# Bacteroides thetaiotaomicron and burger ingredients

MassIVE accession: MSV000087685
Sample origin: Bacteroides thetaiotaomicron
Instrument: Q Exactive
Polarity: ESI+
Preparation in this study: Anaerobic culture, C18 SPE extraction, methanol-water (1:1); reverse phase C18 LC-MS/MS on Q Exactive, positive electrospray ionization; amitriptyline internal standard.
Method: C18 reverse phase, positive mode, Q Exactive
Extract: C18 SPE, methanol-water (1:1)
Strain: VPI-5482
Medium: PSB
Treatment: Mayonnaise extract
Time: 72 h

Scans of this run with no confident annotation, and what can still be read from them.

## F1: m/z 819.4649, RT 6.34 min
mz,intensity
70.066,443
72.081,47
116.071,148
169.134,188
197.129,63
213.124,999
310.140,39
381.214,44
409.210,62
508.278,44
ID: Low-mass fragments fit 169.134 C9H17N2O+, 116.071 C5H10NO2+, 70.066 C4H8N+. Commonly read as 70.066 (proline immonium), though other structures fit.

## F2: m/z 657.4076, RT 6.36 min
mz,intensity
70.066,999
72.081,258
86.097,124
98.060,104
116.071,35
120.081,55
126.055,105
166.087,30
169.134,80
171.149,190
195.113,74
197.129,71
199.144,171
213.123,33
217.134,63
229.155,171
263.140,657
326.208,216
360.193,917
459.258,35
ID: Low-mass fragments fit 171.149 C9H19N2O+, 169.134 C9H17N2O+, 126.055 C6H8NO2+, 120.081 C8H10N+, 98.060 C5H8NO+, 86.097 C5H12N+, 72.081 C4H10N+, 70.066 C4H8N+. Commonly read as 70.066 (proline immonium), though other structures fit. Ranked ion formulas (unconfirmed): C32H57N4O10+ (98% of fragment height).

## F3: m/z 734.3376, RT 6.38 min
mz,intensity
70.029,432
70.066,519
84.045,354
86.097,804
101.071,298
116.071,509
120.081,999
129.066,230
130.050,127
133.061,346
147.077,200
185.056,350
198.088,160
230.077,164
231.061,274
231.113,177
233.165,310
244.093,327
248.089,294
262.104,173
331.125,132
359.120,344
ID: Ion C33H48N7O12+, likely [M+H]+ of C33H47N7O12; structure open. (p = 0.81).
Fragment ions: m/z 233.165 C14H21N2O+ | m/z 231.113 C13H15N2O2+ | m/z 231.061 C8H11N2O6+ | m/z 230.077 C8H12N3O5+ | m/z 198.088 C8H12N3O3+ | m/z 185.056 C7H9N2O4+ | m/z 147.077 C5H11N2O3+ | m/z 133.061 C4H9N2O3+ | m/z 130.050 C5H8NO3+ | m/z 129.066 C5H9N2O2+ | m/z 120.081 C8H10N+ | m/z 116.071 C5H10NO2+ | m/z 101.071 C4H9N2O+ | m/z 86.097 C5H12N+ | m/z 84.045 C4H6NO+ | m/z 70.066 C4H8N+ | m/z 70.029 C3H4NO+

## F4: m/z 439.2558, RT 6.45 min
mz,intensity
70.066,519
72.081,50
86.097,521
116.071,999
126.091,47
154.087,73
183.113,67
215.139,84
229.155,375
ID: Ion C21H35N4O6+, likely [M+H]+ of C21H34N4O6; structure open. (p = 0.77).
Fragment ions: m/z 229.155 C11H21N2O3+ | m/z 215.139 C10H19N2O3+ | m/z 183.113 C9H15N2O2+ | m/z 154.087 C8H12NO2+ | m/z 126.091 C7H12NO+ | m/z 116.071 C5H10NO2+ | m/z 86.097 C5H12N+ | m/z 72.081 C4H10N+ | m/z 70.066 C4H8N+
Structure candidates for C21H34N4O6 [M+H]+, most likely first: CC(C)CC(NC(=O)C(NC(=O)C1CCC(=O)N1)C(C)C)C(=O)N1CCCC1C(=O)O (in silico) (0.06) | CCC(C)C(NC(=O)C(NC(=O)C1CCC(=O)N1)C(C)C)C(=O)N1CCCC1C(=O)O (in silico) (0.05) | none of these (0.89)

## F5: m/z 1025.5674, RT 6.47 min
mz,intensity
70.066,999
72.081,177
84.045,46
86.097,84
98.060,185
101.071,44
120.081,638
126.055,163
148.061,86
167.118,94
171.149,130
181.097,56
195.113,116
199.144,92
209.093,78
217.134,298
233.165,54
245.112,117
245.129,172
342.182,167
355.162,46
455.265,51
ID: Best ion formula, uncertain: C50H77N10O13+. (p = 0.75).
Fragment ions: m/z 342.182 C19H24N3O3+ | m/z 245.129 C14H17N2O2+ | m/z 233.165 C14H21N2O+ | m/z 217.134 C13H17N2O+ | m/z 209.093 C10H13N2O3+ | m/z 199.144 C10H19N2O2+ | m/z 195.113 C10H15N2O2+ | m/z 181.097 C9H13N2O2+ | m/z 171.149 C9H19N2O+ | m/z 167.118 C9H15N2O+ | m/z 148.061 C5H10NO4+ | m/z 126.055 C6H8NO2+ | m/z 120.081 C8H10N+ | m/z 101.071 C4H9N2O+ | m/z 98.060 C5H8NO+ | m/z 86.097 C5H12N+ | m/z 84.045 C4H6NO+ | m/z 72.081 C4H10N+ | m/z 70.066 C4H8N+

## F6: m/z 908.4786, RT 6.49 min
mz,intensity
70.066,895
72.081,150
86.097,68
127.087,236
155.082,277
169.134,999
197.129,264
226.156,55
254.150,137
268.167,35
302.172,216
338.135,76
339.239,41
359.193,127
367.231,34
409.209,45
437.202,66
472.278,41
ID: Low-mass fragments fit 169.134 C9H17N2O+, 155.082 C7H11N2O2+, 127.087 C6H11N2O+, 86.097 C5H12N+, 72.081 C4H10N+, 70.066 C4H8N+. Commonly read as 70.066 (proline immonium), though other structures fit.

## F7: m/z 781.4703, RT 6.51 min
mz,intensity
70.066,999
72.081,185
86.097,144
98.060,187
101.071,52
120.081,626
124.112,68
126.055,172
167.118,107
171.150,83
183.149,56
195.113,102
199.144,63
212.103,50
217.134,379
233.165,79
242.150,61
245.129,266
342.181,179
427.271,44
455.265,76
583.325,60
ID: Low-mass fragments fit 171.150 C9H19N2O+, 126.055 C6H8NO2+, 124.112 C8H14N+, 120.081 C8H10N+, 101.071 C4H9N2O+, 98.060 C5H8NO+, 86.097 C5H12N+, 72.081 C4H10N+, 70.066 C4H8N+. Commonly read as 120.081 (phenylalanine immonium), 70.066 (proline immonium), though other structures fit.

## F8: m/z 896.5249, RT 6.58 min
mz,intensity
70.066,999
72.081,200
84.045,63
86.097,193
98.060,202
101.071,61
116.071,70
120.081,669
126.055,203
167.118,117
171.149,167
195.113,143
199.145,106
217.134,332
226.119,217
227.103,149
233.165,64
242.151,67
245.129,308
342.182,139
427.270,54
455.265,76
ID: Best ion formula, uncertain: C45H70N9O10+. (p = 0.76).
Fragment ions: m/z 342.182 C19H24N3O3+ | m/z 245.129 C14H17N2O2+ | m/z 242.151 C11H20N3O3+ | m/z 233.165 C14H21N2O+ | m/z 227.103 C10H15N2O4+ | m/z 226.119 C10H16N3O3+ | m/z 217.134 C13H17N2O+ | m/z 199.145 C10H19N2O2+ | m/z 195.113 C10H15N2O2+ | m/z 171.149 C9H19N2O+ | m/z 167.118 C9H15N2O+ | m/z 126.055 C6H8NO2+ | m/z 120.081 C8H10N+ | m/z 116.071 C5H10NO2+ | m/z 101.071 C4H9N2O+ | m/z 98.060 C5H8NO+ | m/z 86.097 C5H12N+ | m/z 84.045 C4H6NO+ | m/z 72.081 C4H10N+ | m/z 70.066 C4H8N+

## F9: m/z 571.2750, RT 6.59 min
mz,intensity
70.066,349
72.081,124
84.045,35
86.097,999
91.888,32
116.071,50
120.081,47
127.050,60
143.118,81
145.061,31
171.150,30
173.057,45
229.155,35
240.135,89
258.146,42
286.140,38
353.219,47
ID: Low-mass fragments fit 143.118 C7H15N2O+, 127.050 C5H7N2O2+, 86.097 C5H12N+, 72.081 C4H10N+, 70.066 C4H8N+. Commonly read as 86.097 (leucine or isoleucine immonium), 70.066 (proline immonium), though other structures fit.

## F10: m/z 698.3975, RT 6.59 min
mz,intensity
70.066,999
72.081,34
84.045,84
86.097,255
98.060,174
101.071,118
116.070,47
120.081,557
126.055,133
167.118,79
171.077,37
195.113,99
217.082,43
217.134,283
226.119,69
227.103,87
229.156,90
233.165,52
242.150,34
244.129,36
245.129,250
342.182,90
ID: Low-mass fragments fit 167.118 C9H15N2O+, 126.055 C6H8NO2+, 120.081 C8H10N+, 101.071 C4H9N2O+, 98.060 C5H8NO+, 86.097 C5H12N+, 84.045 C4H6NO+, 70.066 C4H8N+. Commonly read as 120.081 (phenylalanine immonium), 86.097 (leucine or isoleucine immonium), 70.066 (proline immonium), though other structures fit. Ranked ion formulas (unconfirmed): C33H56N5O11+ (100% of fragment height).

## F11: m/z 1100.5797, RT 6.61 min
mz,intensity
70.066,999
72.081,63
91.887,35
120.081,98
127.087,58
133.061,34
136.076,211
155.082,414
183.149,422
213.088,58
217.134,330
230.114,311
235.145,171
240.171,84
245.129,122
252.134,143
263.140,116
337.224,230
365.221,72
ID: [M+H]+ of C55H77N11O13; a weak lead is CCC(C)C(NC(=O)C1CCCN1C(=O)CNC(=O)C1CCCN1C(=O)C(Cc1ccccc1)NC(=O)C1CCCN1C(=O)C(Cc1ccc(O)cc1)NC(=O)C(N)C(C)C)C(=O)N1CCCC1C(=O)NC(CC(N)=O)C(=O)O or something close to it. (p = 0.56).
Fragment ions: m/z 365.221 C19H25N8+ | m/z 263.140 C14H19N2O3+ | m/z 252.134 C12H18N3O3+ | m/z 245.129 C14H17N2O2+ | m/z 240.171 C12H22N3O2+ | m/z 235.145 C13H19N2O2+ | m/z 230.114 C9H16N3O4+ | m/z 217.134 C13H17N2O+ | m/z 213.088 C10H9N6+ | m/z 183.149 C10H19N2O+ | m/z 155.082 C7H11N2O2+ | m/z 136.076 C8H10NO+ | m/z 127.087 C6H11N2O+ | m/z 120.081 C8H10N+ | m/z 72.081 C4H10N+ | m/z 70.066 C4H8N+
Structure candidates for C55H77N11O13 [M+H]+, most likely first: CCC(C)C(NC(=O)C1CCCN1C(=O)CNC(=O)C1CCCN1C(=O)C(Cc1ccccc1)NC(=O)C1CCCN1C(=O)C(Cc1ccc(O)cc1)NC(=O)C(N)C(C)C)C(=O)N1CCCC1C(=O)NC(CC(N)=O)C(=O)O (0.56) | none of these (0.44)

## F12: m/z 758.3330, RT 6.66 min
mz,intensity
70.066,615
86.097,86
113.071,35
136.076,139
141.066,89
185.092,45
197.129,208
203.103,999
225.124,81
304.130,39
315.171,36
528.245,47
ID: Low-mass fragments fit 141.066 C6H9N2O2+, 136.076 C8H10NO+, 86.097 C5H12N+, 70.066 C4H8N+. Commonly read as 70.066 (proline immonium), though other structures fit.

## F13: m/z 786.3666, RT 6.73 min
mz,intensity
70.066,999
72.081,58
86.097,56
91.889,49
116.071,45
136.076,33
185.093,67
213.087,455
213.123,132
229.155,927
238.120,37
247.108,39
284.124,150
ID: Best ion formula, uncertain: C37H52N7O12+. (p = 0.88).
Fragment ions: m/z 284.124 C12H18N3O5+ | m/z 229.155 C11H21N2O3+ | m/z 213.123 C8H15N5O2+• | m/z 213.087 C9H13N2O4+ | m/z 185.093 C8H13N2O3+ | m/z 116.071 C5H10NO2+ | m/z 86.097 C5H12N+ | m/z 72.081 C4H10N+ | m/z 70.066 C4H8N+

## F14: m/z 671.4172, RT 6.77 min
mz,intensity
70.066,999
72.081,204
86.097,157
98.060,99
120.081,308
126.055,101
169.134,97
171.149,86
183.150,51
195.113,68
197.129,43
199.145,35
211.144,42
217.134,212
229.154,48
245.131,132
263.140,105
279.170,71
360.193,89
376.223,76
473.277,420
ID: [M+H]+ of C35H54N6O7; a weak lead is CC(C)CC(NC(=O)C(Cc1ccccc1)NC(=O)C1CCCN1C(=O)C1CCCN1C(=O)C(NC(=O)C(N)C(C)C)C(C)C)C(=O)O or something close to it. Likely class: Polypeptides. (p = 0.59).
Fragment ions: m/z 473.277 C25H37N4O5+ | m/z 376.223 C20H30N3O4+ | m/z 360.193 C19H26N3O4+ | m/z 279.170 C15H23N2O3+ | m/z 263.140 C14H19N2O3+ | m/z 229.154 C11H21N2O3+ | m/z 217.134 C13H17N2O+ | m/z 211.144 C11H19N2O2+ | m/z 197.129 C10H17N2O2+ | m/z 195.113 C10H15N2O2+ | m/z 183.150 C10H19N2O+ | m/z 171.149 C9H19N2O+ | m/z 169.134 C9H17N2O+ | m/z 126.055 C6H8NO2+ | m/z 120.081 C8H10N+ | m/z 98.060 C5H8NO+ | m/z 86.097 C5H12N+ | m/z 72.081 C4H10N+ | m/z 70.066 C4H8N+
Structure candidates for C35H54N6O7 [M+H]+, most likely first: CC(C)CC(NC(=O)C(Cc1ccccc1)NC(=O)C1CCCN1C(=O)C1CCCN1C(=O)C(NC(=O)C(N)C(C)C)C(C)C)C(=O)O (0.59) | CCC(C)C(NC(=O)C(Cc1ccccc1)NC(=O)C1CCCN1C(=O)C1CCCN1C(=O)C(NC(=O)C(N)C(C)C)C(C)C)C(=O)O (in silico) (0.04) | none of these (0.37)

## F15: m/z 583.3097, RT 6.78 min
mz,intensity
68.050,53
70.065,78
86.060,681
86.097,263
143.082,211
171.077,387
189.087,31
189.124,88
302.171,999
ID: Best ion formula, uncertain: C26H43N6O9+. (p = 0.80).
Fragment ions: m/z 302.171 C13H24N3O5+ | m/z 189.124 C8H17N2O3+ | m/z 171.077 C7H11N2O3+ | m/z 143.082 C6H11N2O2+ | m/z 86.097 C5H12N+ | m/z 86.060 C4H8NO+ | m/z 70.065 C4H8N+ | m/z 68.050 C4H6N+
